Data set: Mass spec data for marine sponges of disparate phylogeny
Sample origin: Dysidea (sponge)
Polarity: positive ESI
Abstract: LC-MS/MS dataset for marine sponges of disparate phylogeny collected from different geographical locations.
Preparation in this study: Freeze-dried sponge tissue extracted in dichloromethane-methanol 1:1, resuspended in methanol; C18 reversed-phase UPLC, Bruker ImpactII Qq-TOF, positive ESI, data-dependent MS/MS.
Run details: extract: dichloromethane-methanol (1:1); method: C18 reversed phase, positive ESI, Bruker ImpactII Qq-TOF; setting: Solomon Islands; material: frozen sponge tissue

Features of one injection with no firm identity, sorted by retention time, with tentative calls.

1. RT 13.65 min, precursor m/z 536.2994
strong (>30%): 536.2994 [precursor]
medium (5-30%): 152.0336 [C7H6NO3+] 135.1163 93.0698 [C7H9+] 176.0335 [C9H6NO3+] 161.1318 [C12H17+] 189.1264 [C13H17O+] 107.0853 [C8H11+] 104.1067 [C5H14NO+] 173.1317 [C13H17+]
Result: C32H42NO6+; most likely C32H41NO6 as [M+H]+. No structure assigned. Estimated probability 0.79.

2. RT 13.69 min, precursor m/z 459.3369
strong (>30%): 459.3361 [precursor] 427.3095 [C30H39N2+]
medium (5-30%): 457.3212 428.3131 429.3242 [C30H41N2+] 425.2932 [C30H37N2+] 293.2003 [C20H25N2+]
weak (<5%): 456.3448 291.1849 [C20H23N2+] 81.0701 [C6H9+]
Result: Tentative composition C31H43N2O+. Estimated probability 0.65.

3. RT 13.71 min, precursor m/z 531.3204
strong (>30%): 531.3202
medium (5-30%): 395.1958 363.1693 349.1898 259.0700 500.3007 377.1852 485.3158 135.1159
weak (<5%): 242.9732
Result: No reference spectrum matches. Formula: undetermined. Losses from the precursor: CH2O2 to 485.3158.

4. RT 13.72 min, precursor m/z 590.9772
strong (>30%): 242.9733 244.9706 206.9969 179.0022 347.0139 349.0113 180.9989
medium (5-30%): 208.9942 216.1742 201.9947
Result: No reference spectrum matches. Formula: undetermined.

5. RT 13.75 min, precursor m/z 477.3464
strong (>30%): 477.3463 [precursor] 271.1797 [C17H23N2O+] 286.2034 [C18H26N2O+•]
medium (5-30%): 445.3202 [C30H41N2O+] 462.2992 475.3307 272.1823 287.2068 135.1166 216.1740 [C15H22N+]
Result: Tentative composition C31H45N2O2+. Estimated probability 0.51.

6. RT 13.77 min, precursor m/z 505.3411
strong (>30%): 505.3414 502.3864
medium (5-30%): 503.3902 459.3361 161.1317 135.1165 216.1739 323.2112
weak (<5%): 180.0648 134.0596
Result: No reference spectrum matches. Formula: undetermined. Losses from the precursor: CH2O2 to 459.3361. Small ions: 161.1317 C12H17+.

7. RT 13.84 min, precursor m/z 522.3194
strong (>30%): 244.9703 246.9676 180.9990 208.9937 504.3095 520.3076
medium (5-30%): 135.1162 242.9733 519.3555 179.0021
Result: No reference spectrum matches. Formula: undetermined. Losses from the precursor: H2O to 504.3095.

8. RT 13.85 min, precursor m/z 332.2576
strong (>30%): 332.2575 [precursor]
medium (5-30%): 196.1326 [C11H18NO2+] 300.2316 [C20H30NO+]
weak (<5%): 126.0546 [C6H8NO2+] 230.1535 [C15H20NO+] 121.1007 212.1429 197.1361 185.1315 [C14H17+] 93.0697 [C7H9+]
Result: C21H34NO2+; most likely C21H33NO2 as [M+H]+. No structure assigned. Estimated probability 0.88.
